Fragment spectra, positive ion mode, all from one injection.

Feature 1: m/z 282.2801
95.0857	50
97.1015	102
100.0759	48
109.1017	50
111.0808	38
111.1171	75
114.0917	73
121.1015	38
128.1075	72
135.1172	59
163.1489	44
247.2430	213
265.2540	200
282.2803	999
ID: A weak lead: FA 18:1 amide, C18H35NO, [M+H]+. RT 338 s.
Assigned peaks: m/z 95.0857 C7H11+ (loss of C11H25NO); m/z 97.1015 C7H13+ (loss of C11H23NO); m/z 100.0759 C5H10NO+ (loss of C13H26); m/z 109.1017 C8H13+ (loss of C10H23NO); m/z 111.0808 C7H11O+ (loss of C11H25N); m/z 111.1171 C8H15+ (loss of C10H21NO); m/z 114.0917 C6H12NO+ (loss of C12H24); m/z 121.1015 C9H13+ (loss of C9H23NO); m/z 128.1075 C7H14NO+ (loss of C11H22); m/z 135.1172 C10H15+ (loss of C8H21NO); m/z 247.2430 C18H31+ (loss of H2O + NH3); m/z 265.2540 C18H33O+ (loss of NH3); m/z 282.2803 precursor

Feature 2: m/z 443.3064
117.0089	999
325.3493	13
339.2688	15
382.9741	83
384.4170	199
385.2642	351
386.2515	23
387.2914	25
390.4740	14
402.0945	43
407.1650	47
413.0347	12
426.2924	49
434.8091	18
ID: Formula candidates: C30H39N2O+, score 0.17. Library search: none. RT 342 s.

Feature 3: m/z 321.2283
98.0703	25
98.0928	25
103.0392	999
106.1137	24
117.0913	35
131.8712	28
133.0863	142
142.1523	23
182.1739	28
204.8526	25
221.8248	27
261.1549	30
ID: Best ion formula, uncertain: C16H33O6+. RT 345 s.
Assigned peaks: m/z 103.0392 C4H7O3+; m/z 133.0863 C6H13O3+ (loss of C10H20O3)

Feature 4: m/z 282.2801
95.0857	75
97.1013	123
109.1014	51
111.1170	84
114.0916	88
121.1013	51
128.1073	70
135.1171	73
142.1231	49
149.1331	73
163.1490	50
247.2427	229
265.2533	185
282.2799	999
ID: A weak lead: FA 18:1 amide, C18H35NO, [M+H]+. RT 350 s.
Assigned peaks: m/z 95.0857 C7H11+ (loss of C11H25NO); m/z 97.1013 C7H13+ (loss of C11H23NO); m/z 109.1014 C8H13+ (loss of C10H23NO); m/z 111.1170 C8H15+ (loss of C10H21NO); m/z 114.0916 C6H12NO+ (loss of C12H24); m/z 121.1013 C9H13+ (loss of C9H23NO); m/z 128.1073 C7H14NO+ (loss of C11H22); m/z 135.1171 C10H15+ (loss of C8H21NO); m/z 142.1231 C8H16NO+ (loss of C10H20); m/z 149.1331 C11H17+ (loss of C7H19NO); m/z 247.2427 C18H31+ (loss of H2O + NH3); m/z 265.2533 C18H33O+ (loss of NH3); m/z 282.2799 precursor

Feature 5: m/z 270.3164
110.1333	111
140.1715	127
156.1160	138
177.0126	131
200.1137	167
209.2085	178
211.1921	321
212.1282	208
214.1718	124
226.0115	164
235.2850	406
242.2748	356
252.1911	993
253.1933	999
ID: Best ion formula, uncertain: C18H40N+. Much of the strong signal is not assigned to this ion. RT 358 s.

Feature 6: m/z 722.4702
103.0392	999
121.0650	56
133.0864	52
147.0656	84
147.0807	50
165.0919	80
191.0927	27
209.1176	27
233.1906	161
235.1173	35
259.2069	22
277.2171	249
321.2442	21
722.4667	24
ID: [M+NH4]+ of C36H64O13; best candidate, uncertain: CC(C)(C)CC(C)(C)c1ccc(OCCOCCOCCOCCOCCOCCOCCOCCOCCOCCOCC(=O)O)cc1. RT 365 s.
Assigned peaks: m/z 103.0392 C4H7O3+; m/z 121.0650 C8H9O+; m/z 133.0864 C6H13O3+; m/z 147.0656 C6H11O4+; m/z 147.0807 C10H11O+; m/z 165.0919 C10H13O2+; m/z 233.1906 C16H25O+; m/z 277.2171 C18H29O2+; m/z 722.4667 precursor
Possible structures for C36H64O13 [M+NH4]+ (probability): 0.54 CC(C)(C)CC(C)(C)c1ccc(OCCOCCOCCOCCOCCOCCOCCOCCOCCOCCOCC(=O)O)cc1; 0.14 CCCCCCCCc1ccc(OCCOCCOCCOCCOCCOCCOCCOCCOCCOCCOCC(=O)O)cc1; 0.32 not listed

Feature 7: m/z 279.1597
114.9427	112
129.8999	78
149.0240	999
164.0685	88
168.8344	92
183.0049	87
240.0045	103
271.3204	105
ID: Ion C16H23O4+, likely [M+H]+ of C16H22O4; structure open. Likely class: Benzene and substituted derivatives. RT 371 s.
Assigned peaks: m/z 149.0240 C8H5O3+ (loss of C8H18O)
Possible structures for C16H22O4 [M+H]+ (probability): 0.19 Diisobutyl phthalate, CC(C)COC(=O)c1ccccc1C(=O)OCC(C)C; 0.06 Octyl hydrogen phthalate, CCCCCCCCOC(=O)c1ccccc1C(=O)O; 0.06 Dibutyl phthalate, CCCCOC(=O)c1ccccc1C(=O)OCCCC; 0.69 not listed

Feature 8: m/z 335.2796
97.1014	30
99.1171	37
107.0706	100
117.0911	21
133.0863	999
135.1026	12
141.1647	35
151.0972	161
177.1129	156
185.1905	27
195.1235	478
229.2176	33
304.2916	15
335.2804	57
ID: [M+H]+ of C18H38O5; a weak lead is 2-[2-[2-(2-decoxyethoxy)ethoxy]ethoxy]ethanol, CCCCCCCCCCOCCOCCOCCOCCO or something close to it. Likely class: Organooxygen compounds. RT 383 s.
Assigned peaks: m/z 107.0706 C4H11O3+; m/z 151.0972 C6H15O4+ (loss of C12H24O); m/z 195.1235 C8H19O5+ (loss of C10H20); m/z 335.2804 precursor
Possible structures for C18H38O5 [M+H]+ (probability): 0.63 2-[2-[2-(2-decoxyethoxy)ethoxy]ethoxy]ethanol, CCCCCCCCCCOCCOCCOCCOCCO; 0.05 2-[2-[2-[2-(8-methylnonoxy)ethoxy]ethoxy]ethoxy]ethanol, CC(C)CCCCCCCOCCOCCOCCOCCO; 0.32 not listed

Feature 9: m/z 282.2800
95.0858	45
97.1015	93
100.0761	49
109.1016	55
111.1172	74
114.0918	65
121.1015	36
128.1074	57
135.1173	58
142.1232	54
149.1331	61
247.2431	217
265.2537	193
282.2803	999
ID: A weak lead: FA 18:1 amide, C18H35NO, [M+H]+. RT 403 s.
Assigned peaks: m/z 95.0858 C7H11+ (loss of C11H25NO); m/z 97.1015 C7H13+ (loss of C11H23NO); m/z 100.0761 C5H10NO+ (loss of C13H26); m/z 109.1016 C8H13+ (loss of C10H23NO); m/z 111.1172 C8H15+ (loss of C10H21NO); m/z 114.0918 C6H12NO+ (loss of C12H24); m/z 121.1015 C9H13+ (loss of C9H23NO); m/z 128.1074 C7H14NO+ (loss of C11H22); m/z 135.1173 C10H15+ (loss of C8H21NO); m/z 142.1232 C8H16NO+ (loss of C10H20); m/z 149.1331 C11H17+ (loss of C7H19NO); m/z 247.2431 C18H31+ (loss of H2O + NH3); m/z 265.2537 C18H33O+ (loss of NH3); m/z 282.2803 precursor

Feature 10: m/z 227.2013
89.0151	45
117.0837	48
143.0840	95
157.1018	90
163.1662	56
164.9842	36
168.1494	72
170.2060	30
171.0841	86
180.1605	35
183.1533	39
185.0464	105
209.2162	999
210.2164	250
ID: Best ion formula, uncertain: C14H27O2+. A better scan would help confirm this. Much of the strong signal is not assigned to this ion. RT 411 s.

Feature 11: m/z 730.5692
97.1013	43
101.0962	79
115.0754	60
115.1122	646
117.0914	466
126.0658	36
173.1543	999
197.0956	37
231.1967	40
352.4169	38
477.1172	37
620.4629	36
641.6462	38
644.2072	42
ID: Ion C37H80NO12+, likely [M+NH4]+ of C37H76O12; structure open. Likely class: Organooxygen compounds. RT 413 s.
Assigned peaks: m/z 97.1013 C7H13+; m/z 101.0962 C6H13O+; m/z 115.0754 C6H11O2+; m/z 115.1122 C7H15O+; m/z 117.0914 C6H13O2+; m/z 173.1543 C10H21O2+
Possible structures for C37H76O12 [M+NH4]+ (probability): 0.38 CCCCOCC(C)OCC(C)OCC(C)OCC(C)OCC(C)OCC(C)OCC(C)OCC(C)OCC(C)OCC(C)OCC(C)O; 0.13 CCCCOC(C)COC(C)COC(C)COC(C)COC(C)COC(C)COC(C)COC(C)COC(C)COC(C)COC(C)CO; 0.03 CCCCOCCCOCCCOCCCOCCCOCCCOCCCOCCCOCCCOCCCOCCCOCCCO; 0.46 not listed

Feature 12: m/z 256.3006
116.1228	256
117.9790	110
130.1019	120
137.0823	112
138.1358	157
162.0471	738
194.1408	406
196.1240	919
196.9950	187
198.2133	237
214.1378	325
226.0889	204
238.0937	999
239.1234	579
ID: Best ion formula, uncertain: C17H38N+. Much of the strong signal is not assigned to this ion. RT 414 s.

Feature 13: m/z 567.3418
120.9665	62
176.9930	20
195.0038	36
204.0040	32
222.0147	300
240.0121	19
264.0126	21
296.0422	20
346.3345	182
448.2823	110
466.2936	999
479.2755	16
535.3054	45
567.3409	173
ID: Formula candidates: C26H52N2O9P+, score 0.36. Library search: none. RT 414 s.

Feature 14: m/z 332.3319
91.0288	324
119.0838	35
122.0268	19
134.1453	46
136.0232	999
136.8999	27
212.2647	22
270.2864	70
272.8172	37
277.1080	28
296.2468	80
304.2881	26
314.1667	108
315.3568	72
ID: The ion is C23H42N+. A better scan would help confirm this. Much of the strong signal is not assigned to this ion. RT 425 s.

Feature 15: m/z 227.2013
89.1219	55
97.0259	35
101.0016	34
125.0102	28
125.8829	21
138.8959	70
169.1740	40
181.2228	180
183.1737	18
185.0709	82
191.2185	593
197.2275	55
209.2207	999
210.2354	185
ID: The ion is C14H27O2+. A better scan would help confirm this. Much of the strong signal is not assigned to this ion. RT 433 s.

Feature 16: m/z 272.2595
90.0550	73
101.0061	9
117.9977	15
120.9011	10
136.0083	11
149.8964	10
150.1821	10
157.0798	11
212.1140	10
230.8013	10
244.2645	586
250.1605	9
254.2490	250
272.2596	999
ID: Ion C16H34NO2+, likely [M+H]+ of C16H33NO2; structure open. RT 440 s.
Assigned peaks: m/z 90.0550 C3H8NO2+ (loss of C13H26); m/z 244.2645 C15H34NO+ (loss of CO); m/z 254.2490 C16H32NO+ (loss of H2O); m/z 272.2596 precursor

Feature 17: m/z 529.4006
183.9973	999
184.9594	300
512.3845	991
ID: Best ion formula, uncertain: C32H53N2O4+. A better scan would help confirm this. Much of the strong signal is not assigned to this ion. RT 462 s.

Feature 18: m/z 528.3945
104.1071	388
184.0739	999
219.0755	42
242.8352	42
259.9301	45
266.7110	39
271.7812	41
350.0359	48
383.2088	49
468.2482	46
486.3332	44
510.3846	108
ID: Precursor loses H2O to 510.3846. Low-mass fragments fit 104.1071 C5H14NO+. Formula: undetermined. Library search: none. RT 469 s.

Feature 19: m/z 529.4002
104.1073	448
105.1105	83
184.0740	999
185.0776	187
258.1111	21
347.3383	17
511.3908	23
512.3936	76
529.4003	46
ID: Low-mass fragments fit 104.1073 C5H14NO+. Formula candidates: C32H53N2O4+, score 0.48. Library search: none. RT 474 s.

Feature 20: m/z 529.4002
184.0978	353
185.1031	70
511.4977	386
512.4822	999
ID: Best ion formula, uncertain: C32H53N2O4+. A better scan would help confirm this. Much of the strong signal is not assigned to this ion. RT 474 s.

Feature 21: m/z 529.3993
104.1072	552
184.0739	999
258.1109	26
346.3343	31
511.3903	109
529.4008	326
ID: Precursor loses H2O to 511.3903. Formula candidates: C25H58N2O7P+, score 0.85; C30H54N2NaO4+, score 0.14. Assuming C25H58N2O7P+: fragment formulas: 511.3903 C25H56N2O6P+, 184.0739 C5H15NO4P+, 104.1072 C5H14NO+. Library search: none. RT 478 s.

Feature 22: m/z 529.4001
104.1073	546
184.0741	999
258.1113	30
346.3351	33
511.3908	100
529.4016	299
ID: Precursor loses H2O to 511.3908. Formula candidates: C32H53N2O4+, score 0.67. Top candidate: [M+H]+ of C32H52N2O4. Assuming C32H53N2O4+: fragment formulas: 511.3908 C32H51N2O3+, 104.1073 C5H14NO+. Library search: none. RT 496 s.

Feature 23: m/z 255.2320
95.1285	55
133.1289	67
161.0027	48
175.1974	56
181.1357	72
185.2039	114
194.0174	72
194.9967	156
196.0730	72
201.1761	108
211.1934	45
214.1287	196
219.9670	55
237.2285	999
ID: Best ion formula, uncertain: C16H31O2+. A better scan would help confirm this. Much of the strong signal is not assigned to this ion. RT 498 s.

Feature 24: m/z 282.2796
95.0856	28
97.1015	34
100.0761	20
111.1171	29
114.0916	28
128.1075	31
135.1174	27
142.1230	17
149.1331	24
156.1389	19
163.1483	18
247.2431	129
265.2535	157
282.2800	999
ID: A weak lead: FA 18:1 amide, C18H35NO, [M+H]+. RT 498 s.
Assigned peaks: m/z 95.0856 C7H11+ (loss of C11H25NO); m/z 97.1015 C7H13+ (loss of C11H23NO); m/z 100.0761 C5H10NO+ (loss of C13H26); m/z 111.1171 C8H15+ (loss of C10H21NO); m/z 114.0916 C6H12NO+ (loss of C12H24); m/z 128.1075 C7H14NO+ (loss of C11H22); m/z 135.1174 C10H15+ (loss of C8H21NO); m/z 142.1230 C8H16NO+ (loss of C10H20); m/z 149.1331 C11H17+ (loss of C7H19NO); m/z 156.1389 C9H18NO+ (loss of C9H18); m/z 247.2431 C18H31+ (loss of H2O + NH3); m/z 265.2535 C18H33O+ (loss of NH3); m/z 282.2800 precursor

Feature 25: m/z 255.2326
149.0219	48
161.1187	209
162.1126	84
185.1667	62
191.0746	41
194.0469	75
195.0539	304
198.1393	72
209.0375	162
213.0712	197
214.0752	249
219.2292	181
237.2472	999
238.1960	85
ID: The ion is C16H31O2+. A better scan would help confirm this. Much of the strong signal is not assigned to this ion. RT 517 s.

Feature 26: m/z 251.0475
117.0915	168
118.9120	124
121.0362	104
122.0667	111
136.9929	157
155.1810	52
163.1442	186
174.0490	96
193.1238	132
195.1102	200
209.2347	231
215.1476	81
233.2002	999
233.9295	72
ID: Formula: undetermined. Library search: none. RT 517 s.

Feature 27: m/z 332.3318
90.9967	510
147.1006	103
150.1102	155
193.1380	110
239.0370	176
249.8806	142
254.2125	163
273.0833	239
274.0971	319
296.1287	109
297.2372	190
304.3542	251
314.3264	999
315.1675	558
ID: Best ion formula, uncertain: C23H42N+. Much of the strong signal is not assigned to this ion. RT 518 s.

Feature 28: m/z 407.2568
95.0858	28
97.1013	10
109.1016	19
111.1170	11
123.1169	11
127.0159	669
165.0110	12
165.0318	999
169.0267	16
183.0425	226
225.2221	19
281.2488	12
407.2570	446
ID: Formula candidates: C20H40O6P+, score 0.82. Top candidate: [M+H]+ of C20H39O6P. Assuming C20H40O6P+: main product ions: 183.0425 C5H12O5P+, 165.0318 C5H10O4P+, 127.0159 C2H8O4P+. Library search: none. RT 522 s.

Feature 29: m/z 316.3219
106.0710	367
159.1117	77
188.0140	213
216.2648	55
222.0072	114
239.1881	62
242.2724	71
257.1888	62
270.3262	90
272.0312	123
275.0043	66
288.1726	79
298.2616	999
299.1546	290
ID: Best ion formula, uncertain: C19H42NO2+. Much of the strong signal is not assigned to this ion. RT 532 s.

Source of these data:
Organism: Homo sapiens
MS platform: LTQ Orbitrap Velos
Study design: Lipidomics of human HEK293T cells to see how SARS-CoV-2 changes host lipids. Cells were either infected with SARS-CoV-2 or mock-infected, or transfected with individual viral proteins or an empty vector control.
Strain: HEK293T-ACE2
Material: cells
Treatment: SARS-CoV-2 infection (USA-WA1/2020)
Project: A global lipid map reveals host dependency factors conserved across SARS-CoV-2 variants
